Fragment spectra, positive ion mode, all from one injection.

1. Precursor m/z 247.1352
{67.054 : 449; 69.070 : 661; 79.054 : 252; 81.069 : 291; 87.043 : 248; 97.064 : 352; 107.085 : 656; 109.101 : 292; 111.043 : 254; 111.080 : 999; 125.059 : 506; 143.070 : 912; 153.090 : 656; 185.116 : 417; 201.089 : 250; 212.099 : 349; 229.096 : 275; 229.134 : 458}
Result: Best ion formula, uncertain: C11H20NO5+. The selected precursor is its M+1 isotope peak. tR 211 s.

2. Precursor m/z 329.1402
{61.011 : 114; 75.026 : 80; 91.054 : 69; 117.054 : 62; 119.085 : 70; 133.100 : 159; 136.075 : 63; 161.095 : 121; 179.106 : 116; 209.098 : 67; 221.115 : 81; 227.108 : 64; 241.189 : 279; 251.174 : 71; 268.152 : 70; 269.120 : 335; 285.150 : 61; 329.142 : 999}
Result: Losses from the precursor: CO2 to 285.150, C2H4O2 to 269.120. Small ions: 136.075 C8H10NO+, 133.100 C10H13+, 119.085 C9H11+, 117.054 C5H9O3+, 91.054 C7H7+. Possible markers: 136.075 (tyrosine immonium), 91.054 (benzyl or tropylium). No confident formula. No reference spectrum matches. tR 212 s.

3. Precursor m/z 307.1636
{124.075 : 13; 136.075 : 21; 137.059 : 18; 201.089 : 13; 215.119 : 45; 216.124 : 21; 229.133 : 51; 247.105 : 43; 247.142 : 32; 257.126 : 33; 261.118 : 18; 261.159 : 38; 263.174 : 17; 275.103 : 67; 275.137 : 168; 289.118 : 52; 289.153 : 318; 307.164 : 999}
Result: C16H23N2O4+; most likely C16H22N2O4 as [M+H]+. No structure assigned. tR 212 s.
Annotated peaks: 124.075 = C7H10NO+ | 136.075 = C8H10NO+ | 137.059 = C8H9O2+ | 201.089 = C13H13O2+ | 229.133 = C14H17N2O+ (loss of C2H6O3) | 247.105 = C13H15N2O3+ (loss of C3H8O) | 247.142 = C14H19N2O2+ (loss of C2H4O2) | 257.126 = C15H17N2O2+ (loss of CH6O2) | 261.159 = C15H21N2O2+ (loss of CH2O2) | 263.174 = C15H23N2O2+ (loss of CO2) | 275.137 = C15H19N2O3+ (loss of CH4O) | 289.153 = C16H21N2O3+ (loss of H2O) | 307.164 = C16H23N2O4+ (precursor)

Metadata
Source given for the study: environmental samples
Extract: PPL solid-phase extraction
Material: algae extract 15% in marine DOM
Method: laboratory 30
Project: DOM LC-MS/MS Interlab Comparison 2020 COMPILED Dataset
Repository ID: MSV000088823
